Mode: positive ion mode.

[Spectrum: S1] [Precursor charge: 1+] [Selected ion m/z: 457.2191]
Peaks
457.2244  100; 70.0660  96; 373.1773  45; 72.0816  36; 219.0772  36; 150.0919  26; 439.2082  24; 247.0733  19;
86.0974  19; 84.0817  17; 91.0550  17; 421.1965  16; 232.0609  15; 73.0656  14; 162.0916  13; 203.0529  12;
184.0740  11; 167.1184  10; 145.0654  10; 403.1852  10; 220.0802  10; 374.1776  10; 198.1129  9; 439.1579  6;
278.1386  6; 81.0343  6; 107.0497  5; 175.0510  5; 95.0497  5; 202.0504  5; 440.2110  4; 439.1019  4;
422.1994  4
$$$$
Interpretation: Low-mass fragments fit 167.1184 C9H15N2O+, 150.0919 C9H12NO+, 107.0497 C7H7O+, 95.0497 C6H7O+, 91.0550 C7H7+, 84.0817 C5H10N+, 81.0343 C5H5O+, 73.0656 C4H9O+, 72.0816 C4H10N+, 70.0660 C4H8N+. Commonly read as 91.0550 (benzyl or tropylium), 84.0817 (lysine or pipecolate immonium), 70.0660 (proline immonium), though other structures fit. Formula: undetermined. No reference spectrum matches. Observed at 5.7 min.

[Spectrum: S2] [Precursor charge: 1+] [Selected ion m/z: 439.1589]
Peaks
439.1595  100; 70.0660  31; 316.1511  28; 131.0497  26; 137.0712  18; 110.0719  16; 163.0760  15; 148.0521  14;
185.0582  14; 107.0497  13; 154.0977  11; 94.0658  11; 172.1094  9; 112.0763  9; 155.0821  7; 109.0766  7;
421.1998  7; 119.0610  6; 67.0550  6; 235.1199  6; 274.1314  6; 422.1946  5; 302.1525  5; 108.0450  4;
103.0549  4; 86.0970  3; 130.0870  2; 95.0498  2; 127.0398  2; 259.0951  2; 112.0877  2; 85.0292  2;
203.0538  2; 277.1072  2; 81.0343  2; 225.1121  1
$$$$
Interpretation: Low-mass fragments fit 172.1094 C7H14N3O2+, 155.0821 C7H11N2O2+, 137.0712 C7H9N2O+, 130.0870 C6H12NO2+, 127.0398 C6H7O3+, 119.0610 C7H7N2+, 112.0877 C5H10N3+, 112.0763 C6H10NO+, 110.0719 C5H8N3+, 109.0766 C6H9N2+, 108.0450 C6H6NO+, 107.0497 C7H7O+, 103.0549 C8H7+, 95.0498 C6H7O+, 94.0658 C6H8N+, 86.0970 C5H12N+, 85.0292 C4H5O2+, 81.0343 C5H5O+, 70.0660 C4H8N+, 67.0550 C5H7+. Commonly read as 110.0719 (histidine immonium), 70.0660 (proline immonium), though other structures fit. Formula: undetermined. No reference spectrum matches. Observed at 5.6 min.

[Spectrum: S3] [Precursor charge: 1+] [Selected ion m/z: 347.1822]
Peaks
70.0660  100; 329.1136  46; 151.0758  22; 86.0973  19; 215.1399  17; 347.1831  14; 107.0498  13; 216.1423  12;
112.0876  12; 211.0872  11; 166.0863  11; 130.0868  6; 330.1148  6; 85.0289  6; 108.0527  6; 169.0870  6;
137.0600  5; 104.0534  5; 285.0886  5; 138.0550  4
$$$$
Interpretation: Neutral losses: C5H8O4 to 215.1399. Low-mass fragments fit 169.0870 C9H13O3+, 130.0868 C6H12NO2+, 112.0876 C5H10N3+, 107.0498 C7H7O+, 86.0973 C5H12N+, 85.0289 C4H5O2+, 70.0660 C4H8N+. Commonly read as 86.0973 (leucine or isoleucine immonium), 70.0660 (proline immonium), though other structures fit. Formula: undetermined. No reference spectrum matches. Observed at 5.6 min.

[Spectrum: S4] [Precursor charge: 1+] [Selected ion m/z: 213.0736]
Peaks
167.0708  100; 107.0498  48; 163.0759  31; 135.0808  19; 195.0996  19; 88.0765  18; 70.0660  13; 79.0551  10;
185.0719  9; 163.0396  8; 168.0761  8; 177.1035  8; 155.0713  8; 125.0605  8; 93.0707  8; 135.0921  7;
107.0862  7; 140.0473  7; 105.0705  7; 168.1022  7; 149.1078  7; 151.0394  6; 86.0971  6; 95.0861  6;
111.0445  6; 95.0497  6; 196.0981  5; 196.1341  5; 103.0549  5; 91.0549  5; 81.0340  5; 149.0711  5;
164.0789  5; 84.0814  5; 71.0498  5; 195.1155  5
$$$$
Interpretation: Low-mass fragments fit 103.0549 C8H7+, 70.0660 C4H8N+. Formula: undetermined. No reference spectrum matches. Observed at 5.6 min.

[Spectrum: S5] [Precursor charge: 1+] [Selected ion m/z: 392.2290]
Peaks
149.0238  100 (C8H5O3+); 213.1128  90 (C11H17O4+); 167.0708  58 (C9H11O3+); 150.0272  43; 70.0660  39; 107.0499  36 (C7H7O+); 163.0762  28 (C10H11O2+); 195.1026  23 (C11H15O3+);
263.1061  19; 71.0865  18 (C5H11+); 167.0343  14 (C8H7O4+); 214.1161  13; 57.0707  11 (C4H9+); 392.2269  11 (C18H34NO8+ precursor); 375.1577  11; 85.0291  10 (C4H5O2+);
86.0970  10; 120.0813  10; 185.1179  9 (C10H17O3+); 137.0600  9 (C8H9O2+); 135.0808  9 (C9H11O+); 69.0345  8 (C4H5O+); 175.0426  5; 168.0374  5;
260.0793  5; 72.0816  4; 88.0760  4; 84.0813  4; 150.0920  4 (C9H12NO+)
$$$$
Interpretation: Tentative composition C18H34NO8+. The call may need more than this one scan. Observed at 5.6 min.

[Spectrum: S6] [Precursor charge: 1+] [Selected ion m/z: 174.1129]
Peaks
112.0763  100 (C6H10NO+ (C2H6O2 lost)); 70.0660  87 (C4H8N+); 80.0503  20 (C5H6N+ (C3H10O3 lost)); 116.0713  18 (C5H10NO2+ (C3H6O lost)); 98.9849  18; 174.1130  12 (C8H16NO3+ precursor); 126.0556  11 (C6H8NO2+ (C2H8O lost)); 91.0550  9 (C7H7+ (CH9NO3 lost));
108.0451  8 (C6H6NO+ (C2H10O2 lost)); 129.1025  8; 156.1021  7 (C8H14NO2+ (H2O lost)); 128.0711  6 (C6H10NO2+ (C2H6O lost)); 68.0504  5 (C4H6N+); 119.0861  5; 128.1079  5 (C7H14NO+ (CH2O2 lost)); 119.0497  4;
84.0816  4 (C5H10N+ (C3H6O3 lost)); 87.0448  4 (C4H7O2+ (C4H9NO lost))
$$$$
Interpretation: Tentatively CC(=O)CC(C)NC(C)C(=O)O or a related isomer (C8H15NO3, [M+H]+). Observed at 5.6 min.
Candidates for C8H15NO3 [M+H]+, with the chance of each: CC(=O)CC(C)NC(C)C(=O)O: 30%; 1-(1-hydroxypropyl)pyrrolidine-2-carboxylic acid, CCC(O)N1CCCC1C(=O)O: 5%; something else: 65%

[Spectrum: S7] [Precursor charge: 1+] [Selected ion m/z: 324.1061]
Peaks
324.1064  100 (C13H19NNaO7+ precursor); 85.0293  11 (C4H5O2+); 145.0502  4 (C6H9O4+); 127.0397  4 (C6H7O3+); 162.0553  3 (C9H8NO2+); 163.0601  3 (C6H11O5+); 69.0343  2 (C4H5O+); 97.0291  2 (C5H5O2+);
147.0917  2; 172.0970  1 (C8H14NO3+); 107.0501  1 (C7H7O+); 70.0659  1 (C4H8N+); 121.0654  1 (C8H9O+); 149.0236  1 (C8H5O3+); 71.0500  1 (C4H7O+); 150.0558  1 (C8H8NO2+);
109.0290  1 (C6H5O2+); 87.0448  1 (C4H7O2+); 99.0447  1 (C5H7O2+); 72.0815  1 (C4H10N+); 84.0811  1 (C5H10N+); 91.0398  1 (C3H7O3+); 131.0704  1 (C6H11O3+); 128.0708  1 (C6H10NO2+);
163.0880  1; 235.9309  1; 163.0739  1 (C8H12NaO2+); 148.0968  1
$$$$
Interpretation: Ion C13H19NNaO7+, likely [M+Na]+ of C13H19NO7; structure open. Another ion of the same compound would help confirm this. Observed at 5.6 min.

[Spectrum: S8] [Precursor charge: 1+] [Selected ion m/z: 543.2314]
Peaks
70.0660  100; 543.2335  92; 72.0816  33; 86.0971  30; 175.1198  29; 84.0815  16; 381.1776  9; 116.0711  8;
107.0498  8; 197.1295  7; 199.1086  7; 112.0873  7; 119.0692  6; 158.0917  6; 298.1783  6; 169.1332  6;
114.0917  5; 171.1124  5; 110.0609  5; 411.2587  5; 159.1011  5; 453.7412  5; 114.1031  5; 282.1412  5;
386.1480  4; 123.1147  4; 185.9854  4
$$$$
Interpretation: Low-mass fragments fit 116.0711 C5H10NO2+, 114.0917 C6H12NO+, 112.0873 C5H10N3+, 110.0609 C6H8NO+, 107.0498 C7H7O+, 86.0971 C5H12N+, 84.0815 C5H10N+, 72.0816 C4H10N+, 70.0660 C4H8N+. Commonly read as 86.0971 (leucine or isoleucine immonium), 84.0815 (lysine or pipecolate immonium), 70.0660 (proline immonium), though other structures fit. Formula: undetermined. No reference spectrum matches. Observed at 5.6 min.

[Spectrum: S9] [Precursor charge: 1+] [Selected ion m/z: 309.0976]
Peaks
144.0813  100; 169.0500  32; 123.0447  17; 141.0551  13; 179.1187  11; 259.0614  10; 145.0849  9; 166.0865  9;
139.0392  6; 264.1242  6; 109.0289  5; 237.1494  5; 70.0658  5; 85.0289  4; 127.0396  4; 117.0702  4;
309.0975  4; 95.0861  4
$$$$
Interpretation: Tentative composition C15H17O7+. The call may need more than this one scan. Much of the strong signal is not assigned to this ion. Observed at 5.6 min.

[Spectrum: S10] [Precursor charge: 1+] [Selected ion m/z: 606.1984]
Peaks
137.0602  100 (C8H9O2+); 144.0813  44 (C10H10N+); 274.0933  34 (C11H16NO7+); 217.0981  26 (C12H13N2O2+); 208.0610  24 (C10H10NO4+); 606.1985  21 (C24H36N3O13S+ precursor); 522.1597  16; 238.0714  14 (C11H12NO5+);
97.0293  14 (C5H5O2+); 130.0504  13 (C5H8NO3+); 179.0489  12 (C5H11N2O3S+); 588.1826  12; 76.0223  9 (C2H6NS+); 218.1014  9; 315.1005  8; 256.0827  8 (C11H14NO6+);
145.0850  7; 138.0639  7; 162.0226  7 (C5H8NO3S+); 552.1671  7 (C24H30N3O10S+ (3 H2O lost)); 589.1895  6
$$$$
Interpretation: Tentative composition C24H36N3O13S+. Observed at 5.7 min.

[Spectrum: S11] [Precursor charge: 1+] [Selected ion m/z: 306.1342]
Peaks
219.1753  100; 306.1350  93 (C16H20NO5+ precursor); 149.0238  52 (C8H5O3+); 71.0864  36 (C5H11+); 86.0974  27 (C5H12N+); 137.0602  27 (C8H9O2+); 107.0503  26 (C7H7O+); 103.0396  23 (C4H7O3+);
289.1195  19; 144.0816  15 (C10H10N+); 288.0874  14; 157.0651  9 (C11H9O+); 270.1132  9 (C16H16NO3+ (2 H2O lost)); 172.0974  9 (C8H14NO3+); 288.1233  9; 204.1023  8 (C12H14NO2+);
85.0291  8 (C4H5O2+); 242.1187  7 (C15H16NO2+ (CH2O2 + H2O lost)); 289.1529  7; 220.0979  7 (C12H14NO3+ (C4H6O2 lost)); 203.1436  7 (C14H19O+); 220.1796  6; 271.1152  6; 146.0603  6 (C9H8NO+);
202.0866  6 (C12H12NO2+); 87.0445  6 (C4H7O2+); 111.0444  5 (C6H7O2+); 57.0342  5 (C3H5O+); 243.1132  5; 70.0659  5 (C4H8N+); 73.0291  5 (C3H5O2+); 216.1036  5 (C13H14NO2+ (C3H6O3 lost));
158.0598  5; 132.1024  4 (C6H14NO2+); 289.0874  4; 81.0339  4 (C5H5O+)
$$$$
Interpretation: Tentative composition C16H20NO5+. Observed at 5.6 min.
Candidates for C16H19NO5 [M+H]+, with the chance of each: Oc1ccc(CCNCC(O)c2ccc(O)c(O)c2)cc1O: 10%; something else: 90%

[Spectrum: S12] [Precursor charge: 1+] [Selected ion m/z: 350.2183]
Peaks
290.1511  100; 137.0600  49 (C8H9O2+); 108.0451  41 (C6H6NO+); 70.0660  40 (C4H8N+); 126.0552  34 (C6H8NO2+); 177.0552  28 (C10H9O3+); 215.1396  28; 260.1400  26;
333.1460  26; 287.1483  25; 86.0970  24 (C5H12N+); 229.1552  23; 97.0290  23 (C5H5O2+); 107.0498  22 (C7H7O+); 123.0443  22 (C7H7O2+); 332.1613  22;
116.0712  21 (C5H10NO2+); 245.0951  19; 244.1454  18; 121.0653  18 (C8H9O+); 124.0764  16 (C7H10NO+); 314.1515  11; 72.0815  10 (C4H10N+); 291.1547  10;
91.0546  8 (C7H7+); 85.0292  8 (C4H5O2+); 243.1494  7; 229.0983  7; 216.1503  7; 145.0284  7 (C9H5O2+); 333.1829  7; 261.1438  7;
315.1328  7; 176.0822  6; 128.0704  6 (C6H10NO2+); 84.0813  6 (C5H10N+)
$$$$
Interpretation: Tentative composition C16H32NO7+. Another ion of the same compound would help confirm this. Observed at 5.6 min.

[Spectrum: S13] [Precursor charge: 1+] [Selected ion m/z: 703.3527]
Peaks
703.3527  100 (C30H51N6O13+ precursor); 138.0554  75 (C7H8NO2+); 129.1028  51 (C6H13N2O+); 84.0815  46 (C5H10N+); 144.1024  29 (C7H14NO2+); 218.1505  20 (C9H20N3O3+); 168.0661  18 (C8H10NO3+); 126.0555  13 (C6H8NO2+);
144.0660  12 (C6H10NO3+); 72.0816  12 (C4H10N+); 186.0767  10 (C8H12NO4+); 195.1135  9 (C10H15N2O2+); 201.1239  7 (C9H17N2O3+); 329.1718  7 (C15H25N2O6+); 258.1461  6 (C11H20N3O4+); 96.0450  5 (C5H6NO+);
98.0608  5 (C5H8NO+); 84.0452  5 (C4H6NO+); 139.0589  4; 347.1932  4
$$$$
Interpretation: Tentative composition C30H51N6O13+. Observed at 5.6 min.

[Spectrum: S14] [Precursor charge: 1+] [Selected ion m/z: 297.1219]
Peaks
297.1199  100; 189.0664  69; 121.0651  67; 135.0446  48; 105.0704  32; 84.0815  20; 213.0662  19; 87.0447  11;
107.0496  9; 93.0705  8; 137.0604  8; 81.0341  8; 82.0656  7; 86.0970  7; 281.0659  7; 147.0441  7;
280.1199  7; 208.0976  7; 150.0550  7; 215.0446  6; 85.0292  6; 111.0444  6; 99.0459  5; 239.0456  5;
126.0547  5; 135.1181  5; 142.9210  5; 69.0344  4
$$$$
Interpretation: Low-mass fragments fit 137.0604 C8H9O2+, 121.0651 C8H9O+, 111.0444 C6H7O2+, 107.0496 C7H7O+, 105.0704 C8H9+, 93.0705 C7H9+, 87.0447 C4H7O2+, 86.0970 C5H12N+, 85.0292 C4H5O2+, 84.0815 C5H10N+, 82.0656 C5H8N+, 81.0341 C5H5O+. Commonly read as 84.0815 (lysine or pipecolate immonium), though other structures fit. Formula: undetermined. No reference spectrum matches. Observed at 5.6 min.

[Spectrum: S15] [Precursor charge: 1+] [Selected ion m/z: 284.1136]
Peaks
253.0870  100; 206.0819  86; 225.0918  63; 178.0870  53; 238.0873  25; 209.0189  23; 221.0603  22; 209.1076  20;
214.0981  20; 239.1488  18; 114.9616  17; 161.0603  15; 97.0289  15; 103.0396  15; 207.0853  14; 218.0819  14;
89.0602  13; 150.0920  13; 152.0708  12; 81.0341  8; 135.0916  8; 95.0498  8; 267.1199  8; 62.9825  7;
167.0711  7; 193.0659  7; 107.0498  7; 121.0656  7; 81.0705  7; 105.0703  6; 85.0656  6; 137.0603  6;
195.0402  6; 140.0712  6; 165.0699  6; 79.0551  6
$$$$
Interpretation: Tentative composition C13H18NO6+. The call may need more than this one scan. Much of the strong signal is not assigned to this ion. Observed at 5.7 min.

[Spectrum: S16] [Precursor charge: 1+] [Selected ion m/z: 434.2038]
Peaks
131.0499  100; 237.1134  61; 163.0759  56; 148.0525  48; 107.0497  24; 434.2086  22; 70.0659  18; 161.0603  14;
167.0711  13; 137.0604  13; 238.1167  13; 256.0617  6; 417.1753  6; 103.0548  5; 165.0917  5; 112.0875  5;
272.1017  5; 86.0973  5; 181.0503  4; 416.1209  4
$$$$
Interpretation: Low-mass fragments fit 137.0604 C8H9O2+, 107.0497 C7H7O+, 103.0548 C8H7+, 70.0659 C4H8N+. Commonly read as 70.0659 (proline immonium), though other structures fit. Formula: undetermined. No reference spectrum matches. Observed at 5.6 min.

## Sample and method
Source: Cyrtopodium glutiniferum
MS platform: Q Exactive Plus
Preparation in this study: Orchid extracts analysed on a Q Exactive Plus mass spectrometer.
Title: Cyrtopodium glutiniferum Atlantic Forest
